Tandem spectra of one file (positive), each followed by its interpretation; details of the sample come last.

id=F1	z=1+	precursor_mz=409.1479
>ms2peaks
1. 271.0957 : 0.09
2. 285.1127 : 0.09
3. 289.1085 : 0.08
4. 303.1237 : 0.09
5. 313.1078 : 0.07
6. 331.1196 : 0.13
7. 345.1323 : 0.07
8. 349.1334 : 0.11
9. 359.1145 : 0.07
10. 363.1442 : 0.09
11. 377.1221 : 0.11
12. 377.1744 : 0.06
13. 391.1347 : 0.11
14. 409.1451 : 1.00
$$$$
Composition C20H25O9+; not identified further. A better scan would help confirm this. Retention 5.0 min.

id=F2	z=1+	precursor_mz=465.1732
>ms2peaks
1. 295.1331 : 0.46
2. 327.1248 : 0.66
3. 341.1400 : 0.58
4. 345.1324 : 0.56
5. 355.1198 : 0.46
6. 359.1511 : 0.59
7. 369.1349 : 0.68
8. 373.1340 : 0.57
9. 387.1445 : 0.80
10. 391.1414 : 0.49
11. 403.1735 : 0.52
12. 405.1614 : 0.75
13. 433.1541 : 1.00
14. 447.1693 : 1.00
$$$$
Composition C23H29O10+; not identified further. A better scan would help confirm this. Retention 5.1 min.

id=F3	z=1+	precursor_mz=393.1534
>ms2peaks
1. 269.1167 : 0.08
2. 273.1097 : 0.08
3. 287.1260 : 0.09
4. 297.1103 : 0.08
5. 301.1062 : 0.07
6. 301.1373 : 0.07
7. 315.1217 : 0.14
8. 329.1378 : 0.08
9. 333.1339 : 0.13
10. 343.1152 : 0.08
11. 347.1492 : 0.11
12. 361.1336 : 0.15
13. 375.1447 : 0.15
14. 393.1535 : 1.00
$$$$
Best ion formula, uncertain: C20H25O8+. Estimated probability 0.58. Retention 4.9 min.
Peaks:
  269.1167: C17H17O3+
  287.1260: C17H19O4+
  297.1103: C18H17O4+ (loss of C2H8O4)
  301.1062: C17H17O5+ (loss of C3H8O3)
  315.1217: C18H19O5+ (loss of C2H6O3)
  329.1378: C19H21O5+ (loss of CH2O2 + H2O)
  343.1152: C19H19O6+ (loss of CH6O2)
  393.1535: C20H25O8+ precursor

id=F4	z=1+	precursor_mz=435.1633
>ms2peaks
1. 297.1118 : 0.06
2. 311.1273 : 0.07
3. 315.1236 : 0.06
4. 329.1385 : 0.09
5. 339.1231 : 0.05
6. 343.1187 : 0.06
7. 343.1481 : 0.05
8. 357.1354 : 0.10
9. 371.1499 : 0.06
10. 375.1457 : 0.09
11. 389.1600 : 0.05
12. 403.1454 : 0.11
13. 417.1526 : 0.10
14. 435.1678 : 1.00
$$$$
Precursor loses H2O to 417.1526. Retention 5.0 min.

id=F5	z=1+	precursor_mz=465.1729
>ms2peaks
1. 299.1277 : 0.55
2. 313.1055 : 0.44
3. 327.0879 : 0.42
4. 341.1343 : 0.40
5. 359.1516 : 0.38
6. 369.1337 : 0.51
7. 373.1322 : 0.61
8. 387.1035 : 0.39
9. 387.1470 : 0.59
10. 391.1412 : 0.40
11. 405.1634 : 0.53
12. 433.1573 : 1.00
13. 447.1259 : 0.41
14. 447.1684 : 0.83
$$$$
Best ion formula, uncertain: C23H29O10+. A better scan would help confirm this. Retention 4.9 min.

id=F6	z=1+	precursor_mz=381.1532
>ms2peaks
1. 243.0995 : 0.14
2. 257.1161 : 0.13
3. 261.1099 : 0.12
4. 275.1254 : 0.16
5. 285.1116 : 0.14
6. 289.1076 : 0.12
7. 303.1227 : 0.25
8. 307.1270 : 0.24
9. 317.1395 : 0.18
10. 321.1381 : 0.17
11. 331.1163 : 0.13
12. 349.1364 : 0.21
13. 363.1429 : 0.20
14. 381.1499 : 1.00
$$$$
Precursor loses H2O to 363.1429. Retention 5.0 min.

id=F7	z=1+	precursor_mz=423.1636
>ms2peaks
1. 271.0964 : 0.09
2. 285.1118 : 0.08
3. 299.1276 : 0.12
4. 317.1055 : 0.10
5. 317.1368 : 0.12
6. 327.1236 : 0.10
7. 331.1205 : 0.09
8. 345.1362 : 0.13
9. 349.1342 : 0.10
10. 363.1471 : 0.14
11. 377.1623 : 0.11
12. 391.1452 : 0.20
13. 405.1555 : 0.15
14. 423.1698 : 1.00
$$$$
Not annotated. Retention 4.8 min.

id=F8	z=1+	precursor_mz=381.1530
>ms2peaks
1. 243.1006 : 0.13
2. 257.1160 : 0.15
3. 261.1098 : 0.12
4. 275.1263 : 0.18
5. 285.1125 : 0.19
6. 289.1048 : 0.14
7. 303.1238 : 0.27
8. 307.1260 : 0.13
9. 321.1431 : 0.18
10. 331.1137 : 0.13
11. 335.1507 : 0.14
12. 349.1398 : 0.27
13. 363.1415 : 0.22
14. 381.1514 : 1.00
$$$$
Ion C19H25O8+, likely [M+H]+ of C19H24O8; structure open. Retention 4.8 min.

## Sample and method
Source given for the study: environmental samples
Instrument: Q Exactive
Study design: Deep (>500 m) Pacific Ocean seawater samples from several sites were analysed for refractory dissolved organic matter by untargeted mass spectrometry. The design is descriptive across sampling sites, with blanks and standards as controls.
Material: deep seawater dissolved organic matter
Setting: Station M, Pacific, deep water (>500 m)
Title: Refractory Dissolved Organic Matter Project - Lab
Keywords: dissolved organic matter
MassIVE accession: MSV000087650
